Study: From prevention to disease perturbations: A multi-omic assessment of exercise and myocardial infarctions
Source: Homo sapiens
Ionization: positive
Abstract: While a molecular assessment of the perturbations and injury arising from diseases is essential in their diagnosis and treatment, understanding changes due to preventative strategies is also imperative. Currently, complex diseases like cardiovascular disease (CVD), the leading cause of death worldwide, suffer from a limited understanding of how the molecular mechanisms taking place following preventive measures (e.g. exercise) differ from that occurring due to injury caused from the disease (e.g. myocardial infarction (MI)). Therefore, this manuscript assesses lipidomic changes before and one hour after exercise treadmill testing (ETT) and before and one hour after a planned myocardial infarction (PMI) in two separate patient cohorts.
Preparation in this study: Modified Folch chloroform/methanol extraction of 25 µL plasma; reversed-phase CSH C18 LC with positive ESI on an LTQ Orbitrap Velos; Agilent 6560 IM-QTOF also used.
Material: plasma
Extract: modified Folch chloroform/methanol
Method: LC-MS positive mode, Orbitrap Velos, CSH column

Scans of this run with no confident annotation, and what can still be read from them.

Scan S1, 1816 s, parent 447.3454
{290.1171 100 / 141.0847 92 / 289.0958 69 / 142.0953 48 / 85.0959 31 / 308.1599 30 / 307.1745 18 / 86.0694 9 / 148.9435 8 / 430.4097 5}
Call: Tentative composition C28H47O4+. This scan alone may not settle the call. Much of the strong signal is not assigned to this ion.

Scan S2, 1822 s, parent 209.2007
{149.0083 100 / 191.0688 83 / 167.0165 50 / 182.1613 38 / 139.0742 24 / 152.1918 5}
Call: Likely siloxane background ion. This scan alone may not settle the call. (p = 0.93)

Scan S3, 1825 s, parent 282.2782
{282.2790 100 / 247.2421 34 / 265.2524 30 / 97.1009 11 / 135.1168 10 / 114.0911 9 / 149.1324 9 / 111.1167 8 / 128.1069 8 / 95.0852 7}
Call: A weak lead: FA 18:1 amide, C18H35NO, [M+H]+. (p = 0.61).
Annotated peaks: 95.0852 C7H11+; 97.1009 C7H13+; 111.1167 C8H15+; 114.0911 C6H12NO+; 128.1069 C7H14NO+; 135.1168 C10H15+; 149.1324 C11H17+; 247.2421 C18H31+ loss of H2O + NH3; 265.2524 C18H33O+ loss of NH3; 282.2790 C18H36NO+ (precursor)
